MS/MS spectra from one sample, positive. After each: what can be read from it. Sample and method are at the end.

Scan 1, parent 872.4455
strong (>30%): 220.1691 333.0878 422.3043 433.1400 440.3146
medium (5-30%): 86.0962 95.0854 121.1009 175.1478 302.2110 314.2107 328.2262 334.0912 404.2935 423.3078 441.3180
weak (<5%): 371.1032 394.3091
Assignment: By mass alone: 121.1009 C9H13+, 95.0854 C7H11+, 86.0962 C5H12N+. No formula scored well. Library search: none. tR 6.6 min.

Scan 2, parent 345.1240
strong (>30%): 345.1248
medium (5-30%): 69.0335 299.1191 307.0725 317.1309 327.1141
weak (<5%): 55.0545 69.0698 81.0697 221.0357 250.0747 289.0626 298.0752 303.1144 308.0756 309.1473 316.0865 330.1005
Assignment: Losses from the precursor: H2O to 327.1141, HCl to 309.1473, CH2O2 to 299.1191. By mass alone: 69.0698 C5H9+, 69.0335 C4H5O+, 55.0545 C4H7+. No formula scored well. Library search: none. tR 6.8 min.

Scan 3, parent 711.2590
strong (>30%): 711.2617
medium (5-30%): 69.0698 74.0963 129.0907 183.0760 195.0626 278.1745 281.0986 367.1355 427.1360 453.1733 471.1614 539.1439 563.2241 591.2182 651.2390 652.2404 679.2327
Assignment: Losses from the precursor: CH4O to 679.2327, C2H4O2 to 651.2390. By mass alone: 129.0907 C7H13O2+, 74.0963 C4H12N+, 69.0698 C5H9+. No formula scored well. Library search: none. tR 6.8 min.

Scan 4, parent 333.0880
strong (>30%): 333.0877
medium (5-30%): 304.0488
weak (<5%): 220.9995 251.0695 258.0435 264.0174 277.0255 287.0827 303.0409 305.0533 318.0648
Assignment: Reads as metal adduct ion. Estimated probability 0.68. tR 6.9 min.

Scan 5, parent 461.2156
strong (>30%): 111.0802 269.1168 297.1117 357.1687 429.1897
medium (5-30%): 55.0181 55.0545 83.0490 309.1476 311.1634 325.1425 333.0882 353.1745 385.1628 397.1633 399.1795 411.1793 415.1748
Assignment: Losses from the precursor: CH4O to 429.1897, C2H6O to 415.1748. Ion C25H33O8+, likely [M+H]+ of C25H32O8; structure open. Estimated probability 0.83. tR 6.6 min.

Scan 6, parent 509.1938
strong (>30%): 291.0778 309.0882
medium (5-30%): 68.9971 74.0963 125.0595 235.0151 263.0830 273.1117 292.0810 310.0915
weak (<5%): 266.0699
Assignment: By mass alone: 125.0595 C7H9O2+, 74.0963 C4H12N+. Ranked ion formulas (unconfirmed): C24H33N2O8S+ (score 0.30, explains 100%). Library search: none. tR 6.8 min.

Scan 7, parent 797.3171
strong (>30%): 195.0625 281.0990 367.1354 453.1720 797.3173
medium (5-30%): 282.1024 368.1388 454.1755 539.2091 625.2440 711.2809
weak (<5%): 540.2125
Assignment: Ion C36H54NaO18+, likely [M+Na]+ of C36H54O18; structure open. Likely class: Carboxylic acids and derivatives. Estimated probability 0.90. tR 6.8 min.
Chance of each structure for C36H54O18 [M+Na]+: CC1CC(=O)OC(C)CC(=O)OC(C)CC(=O)OC(C)CC(=O)OC(C)CC(=O)OC(C)CC(=O)OC(C)CC(=O)OC(C)CC(=O)OC(C)CC(=O)O1 (in silico) 18%; not listed 82%

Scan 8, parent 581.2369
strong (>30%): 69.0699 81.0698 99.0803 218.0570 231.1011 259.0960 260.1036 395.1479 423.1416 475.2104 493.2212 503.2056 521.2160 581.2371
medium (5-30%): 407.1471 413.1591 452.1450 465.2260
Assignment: Losses from the precursor: C2H4O2 to 521.2160. Best ion formula, uncertain: C32H37O10+. Estimated probability 0.79. tR 6.9 min.

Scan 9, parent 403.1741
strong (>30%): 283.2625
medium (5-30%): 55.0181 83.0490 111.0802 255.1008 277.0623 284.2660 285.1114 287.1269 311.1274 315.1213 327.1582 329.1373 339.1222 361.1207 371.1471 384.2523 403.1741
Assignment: Losses from the precursor: CH4O to 371.1471. Ion C22H27O7+, likely [M+H]+ of C22H26O7; structure open. tR 6.9 min.

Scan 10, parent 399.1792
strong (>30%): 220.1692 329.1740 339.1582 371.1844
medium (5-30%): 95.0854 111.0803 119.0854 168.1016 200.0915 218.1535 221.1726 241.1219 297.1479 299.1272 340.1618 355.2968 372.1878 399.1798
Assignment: Losses from the precursor: CO to 371.1844, C2H4O2 to 339.1582. Ion C23H27O6+, likely [M+H]+ of C23H26O6; structure open. Estimated probability 0.72. tR 6.9 min.

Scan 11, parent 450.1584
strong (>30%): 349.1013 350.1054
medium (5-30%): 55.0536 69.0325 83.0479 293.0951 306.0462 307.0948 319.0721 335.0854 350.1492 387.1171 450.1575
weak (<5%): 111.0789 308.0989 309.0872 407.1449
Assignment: By mass alone: 55.0536 C4H7+. No formula scored well. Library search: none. tR 7.0 min.

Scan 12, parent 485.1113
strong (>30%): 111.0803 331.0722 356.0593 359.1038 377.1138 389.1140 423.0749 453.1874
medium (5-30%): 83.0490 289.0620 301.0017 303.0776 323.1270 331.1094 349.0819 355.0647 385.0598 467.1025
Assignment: Losses from the precursor: H2O to 467.1025. By mass alone: 111.0803 C7H11O+, 83.0490 C5H7O+. No formula scored well. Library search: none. tR 7.0 min.

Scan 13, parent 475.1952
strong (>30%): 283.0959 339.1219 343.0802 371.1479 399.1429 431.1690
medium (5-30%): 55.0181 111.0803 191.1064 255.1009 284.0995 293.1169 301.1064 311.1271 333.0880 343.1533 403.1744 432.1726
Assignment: Losses from the precursor: C5H8O4 to 343.1533. Best ion formula, uncertain: C25H31O9+. Another ion of the same compound would help confirm this. Estimated probability 0.51. tR 6.7 min.

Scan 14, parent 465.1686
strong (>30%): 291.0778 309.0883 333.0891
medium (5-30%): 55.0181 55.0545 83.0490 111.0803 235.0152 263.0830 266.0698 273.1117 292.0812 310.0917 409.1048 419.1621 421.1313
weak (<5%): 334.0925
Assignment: Losses from the precursor: CH2O2 to 419.1621. By mass alone: 111.0803 C7H11O+, 83.0490 C5H7O+, 55.0181 C3H3O+. Ranked ion formulas (unconfirmed): C22H29N2O7S+ (score 0.68, explains 100%). The first would be C22H28N2O7S as [M+H]+. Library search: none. tR 6.8 min.

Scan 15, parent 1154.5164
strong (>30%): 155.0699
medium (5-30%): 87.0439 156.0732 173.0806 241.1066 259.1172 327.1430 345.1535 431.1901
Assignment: Ion C52H84NO27+, likely [M+NH4]+ of C52H80O27; structure open. Likely class: Carboxylic acids and derivatives. Estimated probability 0.88. tR 6.9 min.
Chance of each structure for C52H80O27 [M+NH4]+: CC(O)CC(=O)OC(C)CC(=O)OC(C)CC(=O)OC(C)CC(=O)OC(C)CC(=O)OC(C)CC(=O)OC(C)CC(=O)OC(C)CC(=O)OC(C)CC(=O)OC(C)CC(=O)OC(C)CC(=O)OC(C)CC(=O)OC(C)CC(=O)O (in silico) 19%; not listed 81%

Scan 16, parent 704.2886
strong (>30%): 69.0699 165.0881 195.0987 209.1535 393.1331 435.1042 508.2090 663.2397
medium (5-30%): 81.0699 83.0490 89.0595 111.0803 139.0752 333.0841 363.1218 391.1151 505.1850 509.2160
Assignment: Best ion formula, uncertain: C35H46NO14+. Another ion of the same compound would help confirm this. Estimated probability 0.65. tR 6.9 min.

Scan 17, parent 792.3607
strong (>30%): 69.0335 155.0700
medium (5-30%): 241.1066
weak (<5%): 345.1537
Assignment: Ion C36H58NO18+, likely [M+NH4]+ of C36H54O18; structure open. Likely class: Carboxylic acids and derivatives. Estimated probability 0.85. tR 6.8 min.
Chance of each structure for C36H54O18 [M+NH4]+: CC1CC(=O)OC(C)CC(=O)OC(C)CC(=O)OC(C)CC(=O)OC(C)CC(=O)OC(C)CC(=O)OC(C)CC(=O)OC(C)CC(=O)OC(C)CC(=O)O1 (in silico) 14%; not listed 86%

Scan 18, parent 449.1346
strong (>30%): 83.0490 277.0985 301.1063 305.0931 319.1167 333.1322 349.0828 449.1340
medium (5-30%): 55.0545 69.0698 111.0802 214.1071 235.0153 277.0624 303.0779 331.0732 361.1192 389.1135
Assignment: Losses from the precursor: C2H4O2 to 389.1135, C6H10O4 to 303.0779. By mass alone: 111.0802 C7H11O+, 83.0490 C5H7O+, 55.0545 C4H7+. Ranked ion formulas (unconfirmed): C19H26N2NaO7S+ (score 0.09, explains 100%). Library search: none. tR 6.7 min.

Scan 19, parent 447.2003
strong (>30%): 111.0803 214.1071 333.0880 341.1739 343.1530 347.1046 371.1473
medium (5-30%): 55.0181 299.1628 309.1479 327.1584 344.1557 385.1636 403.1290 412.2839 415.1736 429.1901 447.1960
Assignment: Losses from the precursor: H2O to 429.1901, CH4O to 415.1736. Ion C24H31O8+, likely [M+H]+ of C24H30O8; structure open. Estimated probability 0.84. tR 6.9 min.

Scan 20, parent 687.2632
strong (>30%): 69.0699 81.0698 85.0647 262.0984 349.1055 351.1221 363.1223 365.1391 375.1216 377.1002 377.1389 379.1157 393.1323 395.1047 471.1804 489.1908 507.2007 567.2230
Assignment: Losses from the precursor: C6H12O6 to 507.2007. Ion C35H43O14+, likely [M+H]+ of C35H42O14; structure open. Estimated probability 0.84. tR 6.9 min.

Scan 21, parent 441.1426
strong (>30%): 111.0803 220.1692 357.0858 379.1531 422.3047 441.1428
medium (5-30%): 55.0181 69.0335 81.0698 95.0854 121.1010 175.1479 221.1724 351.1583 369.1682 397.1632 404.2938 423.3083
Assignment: By mass alone: 121.1010 C9H13+, 111.0803 C7H11O+, 55.0181 C3H3O+. No formula scored well. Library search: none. tR 6.8 min.

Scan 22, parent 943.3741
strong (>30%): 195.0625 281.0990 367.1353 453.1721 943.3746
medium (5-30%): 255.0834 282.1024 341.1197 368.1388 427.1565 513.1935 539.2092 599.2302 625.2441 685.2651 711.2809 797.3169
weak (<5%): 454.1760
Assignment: Ion C42H64NaO22+, likely [M+Na]+ of C42H64O22; structure open. Estimated probability 0.75. tR 6.8 min.
Chance of each structure for C42H64O22 [M+Na]+: CC(=O)OC(C)CC(=O)OC(C)CC(=O)OC(C)CC(=O)OC(C)CC(=O)OC(C)CC(=O)OC(C)CC(=O)OC(C)CC(=O)OC(C)CC(=O)OC(C)CC(=O)OC(C)CC(=O)O (in silico) 18%; not listed 82%

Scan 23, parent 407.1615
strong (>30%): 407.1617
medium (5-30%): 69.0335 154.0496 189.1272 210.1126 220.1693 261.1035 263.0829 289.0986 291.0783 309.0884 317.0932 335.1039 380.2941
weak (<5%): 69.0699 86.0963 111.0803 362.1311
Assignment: Losses from the precursor: C6H10O4 to 261.1035. By mass alone: 154.0496 C7H8NO3+, 111.0803 C7H11O+, 69.0335 C4H5O+. No formula scored well. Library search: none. tR 6.8 min.

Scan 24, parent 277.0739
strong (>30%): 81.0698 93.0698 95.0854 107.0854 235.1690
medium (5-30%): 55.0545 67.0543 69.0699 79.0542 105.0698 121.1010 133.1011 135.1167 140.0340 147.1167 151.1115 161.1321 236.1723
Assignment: By mass alone: 107.0854 C8H11+, 93.0698 C7H9+, 81.0698 C6H9+. No formula scored well. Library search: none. tR 6.9 min.

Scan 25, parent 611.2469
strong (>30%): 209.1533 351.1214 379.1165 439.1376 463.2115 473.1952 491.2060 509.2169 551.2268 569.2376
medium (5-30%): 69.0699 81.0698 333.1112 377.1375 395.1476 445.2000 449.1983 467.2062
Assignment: Losses from the precursor: C2H2O to 569.2376, C2H4O2 to 551.2268. Ion C33H39O11+, likely [M+H]+ of C33H38O11; structure open. Estimated probability 0.82. tR 6.6 min.

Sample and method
Organism: Alternaria
Instrument: Q Exactive
Study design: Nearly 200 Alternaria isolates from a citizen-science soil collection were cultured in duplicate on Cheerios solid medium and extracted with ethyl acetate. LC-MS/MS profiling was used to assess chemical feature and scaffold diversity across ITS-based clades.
Extract: ethyl acetate
Time: 3 weeks
Material: fungal culture extract
Method: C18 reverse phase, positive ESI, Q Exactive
Dataset: Chemical and Genetic Fungal Diversity
